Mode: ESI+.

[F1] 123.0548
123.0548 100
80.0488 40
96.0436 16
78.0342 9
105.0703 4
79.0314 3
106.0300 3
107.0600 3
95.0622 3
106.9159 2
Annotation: [M+H]+ of C6H6N2O; best candidate, uncertain: Nicotinamide, NC(=O)c1cccnc1. Class: Pyridines and derivatives. Eluted at 0.7 min.
Ranked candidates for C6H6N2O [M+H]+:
  Nicotinamide, NC(=O)c1cccnc1 0.63
  not listed 0.37
Fragment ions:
  123.0548 C6H7N2O+ (precursor)
  106.0300 C6H4NO+ (NH3 lost)
  96.0436 C5H6NO+ (HCN lost)
  80.0488 C5H6N+ (HNCO lost)
  78.0342 C5H4N+ (CH3NO lost)

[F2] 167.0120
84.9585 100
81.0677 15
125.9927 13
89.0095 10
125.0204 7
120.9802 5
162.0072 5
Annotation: Reads as calcium adduct ion (CaC5H7N2O2+). This scan alone may not settle the call. Eluted at 0.7 min.

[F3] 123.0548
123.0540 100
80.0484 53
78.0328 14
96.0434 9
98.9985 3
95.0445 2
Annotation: Likely Nicotinamide, NC(=O)c1cccnc1 (C6H6N2O, [M+H]+). Eluted at 0.6 min.
Ranked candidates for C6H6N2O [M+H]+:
  Nicotinamide, NC(=O)c1cccnc1 0.89
  not listed 0.11
Fragment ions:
  123.0540 C6H7N2O+ (precursor)
  96.0434 C5H6NO+ (HCN lost)
  80.0484 C5H6N+ (HNCO lost)
  78.0328 C5H4N+ (CH3NO lost)

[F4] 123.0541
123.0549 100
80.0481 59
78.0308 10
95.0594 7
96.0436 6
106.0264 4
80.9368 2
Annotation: Likely Nicotinamide, NC(=O)c1cccnc1 (C6H6N2O, [M+H]+). Eluted at 0.6 min.
Ranked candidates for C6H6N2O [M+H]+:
  Nicotinamide, NC(=O)c1cccnc1 0.88
  not listed 0.12
Fragment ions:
  123.0549 C6H7N2O+ (precursor)
  106.0264 C6H4NO+ (NH3 lost)
  96.0436 C5H6NO+ (HCN lost)
  95.0594 C5H7N2+ (CO lost)
  80.0481 C5H6N+ (HNCO lost)

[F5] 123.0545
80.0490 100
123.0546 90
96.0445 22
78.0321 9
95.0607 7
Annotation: Likely Nicotinamide, NC(=O)c1cccnc1 (C6H6N2O, [M+H]+). Eluted at 0.5 min.
Ranked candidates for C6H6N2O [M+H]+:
  Nicotinamide, NC(=O)c1cccnc1 0.89
  not listed 0.11
Fragment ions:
  123.0546 C6H7N2O+ (precursor)
  96.0445 C5H6NO+ (HCN lost)
  95.0607 C5H7N2+ (CO lost)
  80.0490 C5H6N+ (HNCO lost)
  78.0321 C5H4N+ (CH3NO lost)

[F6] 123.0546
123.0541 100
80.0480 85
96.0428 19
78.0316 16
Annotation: Likely Nicotinamide, NC(=O)c1cccnc1 (C6H6N2O, [M+H]+). Class: Pyridines and derivatives. Eluted at 0.5 min.
Ranked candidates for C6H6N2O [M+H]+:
  Nicotinamide, NC(=O)c1cccnc1 0.90
  not listed 0.10
Fragment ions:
  123.0541 C6H7N2O+ (precursor)
  96.0428 C5H6NO+ (HCN lost)
  80.0480 C5H6N+ (HNCO lost)
  78.0316 C5H4N+ (CH3NO lost)

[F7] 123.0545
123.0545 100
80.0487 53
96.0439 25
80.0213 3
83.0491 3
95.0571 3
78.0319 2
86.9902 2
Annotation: [M+H]+ of C6H6N2O; best candidate, uncertain: Nicotinamide, NC(=O)c1cccnc1. Class: Pyridines and derivatives. Eluted at 0.6 min.
Ranked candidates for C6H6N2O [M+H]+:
  Nicotinamide, NC(=O)c1cccnc1 0.57
  Isonicotinamide, NC(=O)c1ccncc1 0.04
  not listed 0.39
Fragment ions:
  123.0545 C6H7N2O+ (precursor)
  96.0439 C5H6NO+ (HCN lost)
  83.0491 C5H7O+ (CN2 lost)
  80.0487 C5H6N+ (HNCO lost)

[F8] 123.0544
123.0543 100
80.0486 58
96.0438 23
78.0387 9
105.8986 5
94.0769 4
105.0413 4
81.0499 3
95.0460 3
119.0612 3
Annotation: Likely Nicotinamide, NC(=O)c1cccnc1 (C6H6N2O, [M+H]+). This scan alone may not settle the call. Eluted at 0.7 min.
Ranked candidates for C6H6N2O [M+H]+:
  Nicotinamide, NC(=O)c1cccnc1 0.89
  not listed 0.11
Fragment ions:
  123.0543 C6H7N2O+ (precursor)
  96.0438 C5H6NO+ (HCN lost)
  80.0486 C5H6N+ (HNCO lost)

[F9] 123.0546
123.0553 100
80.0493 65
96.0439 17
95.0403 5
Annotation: Likely Nicotinamide, NC(=O)c1cccnc1 (C6H6N2O, [M+H]+). Eluted at 0.7 min.
Ranked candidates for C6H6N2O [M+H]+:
  Nicotinamide, NC(=O)c1cccnc1 0.87
  not listed 0.13
Fragment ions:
  123.0553 C6H7N2O+ (precursor)
  96.0439 C5H6NO+ (HCN lost)
  80.0493 C5H6N+ (HNCO lost)

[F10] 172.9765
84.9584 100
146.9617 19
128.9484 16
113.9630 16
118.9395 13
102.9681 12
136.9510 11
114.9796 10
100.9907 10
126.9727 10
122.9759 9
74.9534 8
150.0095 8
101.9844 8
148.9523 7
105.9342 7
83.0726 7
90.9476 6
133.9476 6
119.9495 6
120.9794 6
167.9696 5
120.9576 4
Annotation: Ranked ion formulas (unconfirmed): C3H7ClO4P+ (54% of fragment height). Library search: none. Eluted at 0.5 min.

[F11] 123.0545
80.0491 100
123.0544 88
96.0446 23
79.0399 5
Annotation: Ion C6H7N2O+, likely [M+H]+ of C6H6N2O; structure open. Class: Pyridines and derivatives. Eluted at 0.5 min.
Ranked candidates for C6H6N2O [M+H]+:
  Nicotinamide, NC(=O)c1cccnc1 0.26
  Isonicotinamide, NC(=O)c1ccncc1 0.26
  not listed 0.48
Fragment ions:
  123.0544 C6H7N2O+ (precursor)
  96.0446 C5H6NO+ (HCN lost)
  80.0491 C5H6N+ (HNCO lost)

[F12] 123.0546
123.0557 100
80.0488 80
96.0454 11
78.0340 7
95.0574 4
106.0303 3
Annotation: Likely Nicotinamide, NC(=O)c1cccnc1 (C6H6N2O, [M+H]+). Eluted at 0.6 min.
Ranked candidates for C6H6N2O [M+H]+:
  Nicotinamide, NC(=O)c1cccnc1 0.89
  not listed 0.11
Fragment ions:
  123.0557 C6H7N2O+ (precursor)
  96.0454 C5H6NO+ (HCN lost)
  80.0488 C5H6N+ (HNCO lost)
  78.0340 C5H4N+ (CH3NO lost)

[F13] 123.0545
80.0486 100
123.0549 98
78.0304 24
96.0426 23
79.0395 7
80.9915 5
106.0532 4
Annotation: [M+H]+ of C6H6N2O; best candidate, uncertain: Nicotinamide, NC(=O)c1cccnc1. Class: Pyridines and derivatives. Eluted at 0.7 min.
Ranked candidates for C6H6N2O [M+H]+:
  Nicotinamide, NC(=O)c1cccnc1 0.64
  not listed 0.36
Fragment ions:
  123.0549 C6H7N2O+ (precursor)
  96.0426 C5H6NO+ (HCN lost)
  80.0486 C5H6N+ (HNCO lost)

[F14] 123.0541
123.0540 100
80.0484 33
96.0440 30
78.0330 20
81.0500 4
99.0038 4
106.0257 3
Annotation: Likely Nicotinamide, NC(=O)c1cccnc1 (C6H6N2O, [M+H]+). Eluted at 0.6 min.
Ranked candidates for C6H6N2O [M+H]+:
  Nicotinamide, NC(=O)c1cccnc1 0.90
  not listed 0.10
Fragment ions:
  123.0540 C6H7N2O+ (precursor)
  96.0440 C5H6NO+ (HCN lost)
  80.0484 C5H6N+ (HNCO lost)
  78.0330 C5H4N+ (CH3NO lost)

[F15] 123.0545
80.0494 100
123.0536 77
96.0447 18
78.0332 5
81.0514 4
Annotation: Likely Nicotinamide, NC(=O)c1cccnc1 (C6H6N2O, [M+H]+). Eluted at 0.6 min.
Ranked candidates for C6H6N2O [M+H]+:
  Nicotinamide, NC(=O)c1cccnc1 0.90
  not listed 0.10
Fragment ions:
  123.0536 C6H7N2O+ (precursor)
  96.0447 C5H6NO+ (HCN lost)
  80.0494 C5H6N+ (HNCO lost)
  78.0332 C5H4N+ (CH3NO lost)

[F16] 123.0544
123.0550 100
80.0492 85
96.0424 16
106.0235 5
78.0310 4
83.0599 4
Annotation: Likely Nicotinamide, NC(=O)c1cccnc1 (C6H6N2O, [M+H]+). Eluted at 0.5 min.
Ranked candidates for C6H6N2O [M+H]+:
  Nicotinamide, NC(=O)c1cccnc1 0.89
  not listed 0.11
Fragment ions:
  123.0550 C6H7N2O+ (precursor)
  96.0424 C5H6NO+ (HCN lost)
  80.0492 C5H6N+ (HNCO lost)

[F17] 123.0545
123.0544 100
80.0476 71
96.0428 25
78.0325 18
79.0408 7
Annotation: [M+H]+ of C6H6N2O; best candidate, uncertain: Nicotinamide, NC(=O)c1cccnc1. Eluted at 0.6 min.
Ranked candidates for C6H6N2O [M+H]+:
  Nicotinamide, NC(=O)c1cccnc1 0.65
  not listed 0.35
Fragment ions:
  123.0544 C6H7N2O+ (precursor)
  96.0428 C5H6NO+ (HCN lost)
  80.0476 C5H6N+ (HNCO lost)
  78.0325 C5H4N+ (CH3NO lost)

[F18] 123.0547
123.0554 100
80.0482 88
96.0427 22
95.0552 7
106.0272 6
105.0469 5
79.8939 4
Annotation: [M+H]+ of C6H6N2O; best candidate, uncertain: Nicotinamide, NC(=O)c1cccnc1. Eluted at 0.5 min.
Ranked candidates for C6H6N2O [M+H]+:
  Nicotinamide, NC(=O)c1cccnc1 0.57
  Isonicotinamide, NC(=O)c1ccncc1 0.04
  not listed 0.39
Fragment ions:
  123.0554 C6H7N2O+ (precursor)
  106.0272 C6H4NO+ (NH3 lost)
  96.0427 C5H6NO+ (HCN lost)
  80.0482 C5H6N+ (HNCO lost)

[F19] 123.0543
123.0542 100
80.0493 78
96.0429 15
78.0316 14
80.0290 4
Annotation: Likely Nicotinamide, NC(=O)c1cccnc1 (C6H6N2O, [M+H]+). Eluted at 0.6 min.
Ranked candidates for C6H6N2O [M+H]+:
  Nicotinamide, NC(=O)c1cccnc1 0.89
  not listed 0.11
Fragment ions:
  123.0542 C6H7N2O+ (precursor)
  96.0429 C5H6NO+ (HCN lost)
  80.0493 C5H6N+ (HNCO lost)
  78.0316 C5H4N+ (CH3NO lost)

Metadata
Mass spectrometer: maXis
Study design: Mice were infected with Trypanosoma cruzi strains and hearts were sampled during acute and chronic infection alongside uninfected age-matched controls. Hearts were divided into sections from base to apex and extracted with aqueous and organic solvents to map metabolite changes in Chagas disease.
Run type: blank
Project: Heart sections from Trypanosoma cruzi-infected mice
